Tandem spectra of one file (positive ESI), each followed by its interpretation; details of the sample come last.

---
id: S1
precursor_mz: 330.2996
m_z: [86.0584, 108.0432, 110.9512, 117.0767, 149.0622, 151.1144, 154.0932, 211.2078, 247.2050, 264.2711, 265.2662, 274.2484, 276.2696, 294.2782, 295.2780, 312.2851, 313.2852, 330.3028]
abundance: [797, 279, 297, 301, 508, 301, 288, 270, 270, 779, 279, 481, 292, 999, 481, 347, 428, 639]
Tentative composition C19H40NO3+. Much of the strong signal is not assigned to this ion. Observed at 316 s.

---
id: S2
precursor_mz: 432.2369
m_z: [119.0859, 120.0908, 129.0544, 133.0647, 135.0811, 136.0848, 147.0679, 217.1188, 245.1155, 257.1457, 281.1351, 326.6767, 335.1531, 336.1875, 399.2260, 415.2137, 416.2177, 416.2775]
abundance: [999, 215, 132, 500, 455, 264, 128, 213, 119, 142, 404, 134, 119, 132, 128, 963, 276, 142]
ann: ["C9H11+", null, "C6H9O3+", "C9H9O+", "C9H11O+", null, null, null, "C15H17O3+ (loss of C9H17NO3)", null, null, null, null, null, null, "C24H31O6+ (loss of NH3)", null, null]
The ion is C24H34NO6+. A better scan would help confirm this. Confidence 0.93. Observed at 320 s.

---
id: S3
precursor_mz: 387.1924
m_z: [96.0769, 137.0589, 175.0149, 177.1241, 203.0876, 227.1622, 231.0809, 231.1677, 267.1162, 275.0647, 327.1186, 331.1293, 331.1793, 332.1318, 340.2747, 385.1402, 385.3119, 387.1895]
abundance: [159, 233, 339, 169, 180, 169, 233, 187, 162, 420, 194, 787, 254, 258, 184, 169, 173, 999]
ann: [null, "C8H9O2+", null, "C7H17N2O3+", null, "C13H23O3+ (loss of C8H4N2O2)", null, null, null, "C13H11N2O5+ (loss of C8H16)", null, "C17H19N2O5+ (loss of C4H8)", null, null, null, null, null, "C21H27N2O5+ (precursor)"]
[M+H]+ of C21H26N2O5; best candidate, uncertain: C#CCCCCC(=O)NC(=O)CC(NC(=O)CCc1ccc(C)cc1)C(=O)O. A better scan would help confirm this. Confidence 0.65. Observed at 316 s.
Structure candidates for C21H26N2O5 [M+H]+, most likely first: C#CCCCCC(=O)NC(=O)CC(NC(=O)CCc1ccc(C)cc1)C(=O)O (0.65); not listed (0.35)

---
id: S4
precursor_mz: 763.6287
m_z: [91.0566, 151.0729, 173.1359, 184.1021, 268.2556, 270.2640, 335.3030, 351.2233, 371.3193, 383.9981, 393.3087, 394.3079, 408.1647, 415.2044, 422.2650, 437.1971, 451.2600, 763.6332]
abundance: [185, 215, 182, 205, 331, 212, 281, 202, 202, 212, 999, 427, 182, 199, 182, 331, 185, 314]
Tentative composition C42H84N4NaO6+. A better scan would help confirm this. Observed at 322 s.

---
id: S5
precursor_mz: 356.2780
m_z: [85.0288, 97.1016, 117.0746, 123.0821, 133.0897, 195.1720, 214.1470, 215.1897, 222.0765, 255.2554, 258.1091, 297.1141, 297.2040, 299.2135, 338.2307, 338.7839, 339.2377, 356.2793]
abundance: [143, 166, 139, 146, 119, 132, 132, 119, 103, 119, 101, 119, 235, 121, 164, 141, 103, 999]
The ion is C20H38NO4+. A better scan would help confirm this. Observed at 313 s.

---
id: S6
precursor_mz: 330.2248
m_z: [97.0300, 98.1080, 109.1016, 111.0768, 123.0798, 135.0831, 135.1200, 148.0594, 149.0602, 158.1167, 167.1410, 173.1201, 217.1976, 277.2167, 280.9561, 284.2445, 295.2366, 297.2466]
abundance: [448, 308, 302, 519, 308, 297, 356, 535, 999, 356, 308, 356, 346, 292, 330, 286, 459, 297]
The ion is C17H32NO5+. A better scan would help confirm this. Much of the strong signal is not assigned to this ion. Observed at 324 s.

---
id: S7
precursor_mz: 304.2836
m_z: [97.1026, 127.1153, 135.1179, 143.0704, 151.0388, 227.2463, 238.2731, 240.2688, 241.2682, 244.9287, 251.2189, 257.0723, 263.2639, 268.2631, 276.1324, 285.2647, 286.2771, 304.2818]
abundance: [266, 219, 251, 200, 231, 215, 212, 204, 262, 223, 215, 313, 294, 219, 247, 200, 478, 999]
Tentative composition C17H38NO3+. A better scan would help confirm this. Observed at 310 s.

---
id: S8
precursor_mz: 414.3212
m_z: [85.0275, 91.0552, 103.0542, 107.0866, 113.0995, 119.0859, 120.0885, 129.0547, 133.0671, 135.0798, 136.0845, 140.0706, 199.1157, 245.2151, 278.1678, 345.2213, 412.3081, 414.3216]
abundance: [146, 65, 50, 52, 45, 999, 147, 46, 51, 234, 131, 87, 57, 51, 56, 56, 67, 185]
By mass alone: 119.0859 C9H11+, 107.0866 C8H11+, 91.0552 C7H7+. No confident formula. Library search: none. Observed at 321 s.

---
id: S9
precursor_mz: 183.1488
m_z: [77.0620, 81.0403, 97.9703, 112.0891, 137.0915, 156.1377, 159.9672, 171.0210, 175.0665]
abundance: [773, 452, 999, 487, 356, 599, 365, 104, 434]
Tentative composition C10H19N2O+. A better scan would help confirm this. Much of the strong signal is not assigned to this ion. Observed at 317 s.

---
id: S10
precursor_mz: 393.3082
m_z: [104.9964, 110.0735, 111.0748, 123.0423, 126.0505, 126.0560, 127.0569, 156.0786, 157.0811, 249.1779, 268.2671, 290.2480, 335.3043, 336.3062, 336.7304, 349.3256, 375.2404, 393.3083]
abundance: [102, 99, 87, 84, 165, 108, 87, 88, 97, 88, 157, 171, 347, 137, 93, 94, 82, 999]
Tentative composition C21H42N2NaO3+. Another ion of the same compound would help confirm this. Observed at 323 s.

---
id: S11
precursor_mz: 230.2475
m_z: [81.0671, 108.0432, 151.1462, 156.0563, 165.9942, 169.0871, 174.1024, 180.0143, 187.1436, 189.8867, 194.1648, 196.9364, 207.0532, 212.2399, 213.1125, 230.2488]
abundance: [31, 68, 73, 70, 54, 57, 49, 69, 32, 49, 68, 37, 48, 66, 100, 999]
Tentative composition C14H32NO+. A better scan would help confirm this. Observed at 312 s.

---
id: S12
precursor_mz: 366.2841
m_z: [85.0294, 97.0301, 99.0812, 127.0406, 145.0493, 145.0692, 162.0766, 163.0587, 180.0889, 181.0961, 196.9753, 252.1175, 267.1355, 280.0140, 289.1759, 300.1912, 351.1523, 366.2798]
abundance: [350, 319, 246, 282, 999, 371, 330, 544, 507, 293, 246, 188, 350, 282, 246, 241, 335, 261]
Tentative composition C18H40NO6+. Observed at 323 s.

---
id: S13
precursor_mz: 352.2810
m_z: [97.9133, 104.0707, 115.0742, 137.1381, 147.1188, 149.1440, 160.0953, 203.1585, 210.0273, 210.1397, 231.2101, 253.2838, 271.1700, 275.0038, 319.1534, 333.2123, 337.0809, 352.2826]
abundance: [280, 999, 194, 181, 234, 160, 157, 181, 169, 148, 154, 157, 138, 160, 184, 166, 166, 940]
Tentative composition C19H39NNaO3+. Another ion of the same compound would help confirm this. Observed at 318 s.

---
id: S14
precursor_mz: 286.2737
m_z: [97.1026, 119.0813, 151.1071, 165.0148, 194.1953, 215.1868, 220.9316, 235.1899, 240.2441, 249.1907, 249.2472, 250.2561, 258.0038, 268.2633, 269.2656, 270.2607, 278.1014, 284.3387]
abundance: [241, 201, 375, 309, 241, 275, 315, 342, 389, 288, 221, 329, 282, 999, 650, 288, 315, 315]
The ion is C17H36NO2+. Much of the strong signal is not assigned to this ion. Observed at 322 s.

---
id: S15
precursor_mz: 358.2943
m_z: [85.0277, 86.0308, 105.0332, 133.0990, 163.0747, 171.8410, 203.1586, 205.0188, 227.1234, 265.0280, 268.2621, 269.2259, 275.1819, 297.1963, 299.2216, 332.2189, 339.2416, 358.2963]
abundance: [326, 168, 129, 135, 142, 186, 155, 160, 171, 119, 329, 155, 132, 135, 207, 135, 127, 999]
Tentative composition C20H40NO4+. A better scan would help confirm this. Observed at 320 s.

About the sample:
Species: Homo sapiens
Instrument: maXis
Material: skin swab, Face
Time: week 6.5
Clinical group: healthy
Method: C18 positive ESI, maXis Q-TOF
Treatment: common beauty products applied
Title: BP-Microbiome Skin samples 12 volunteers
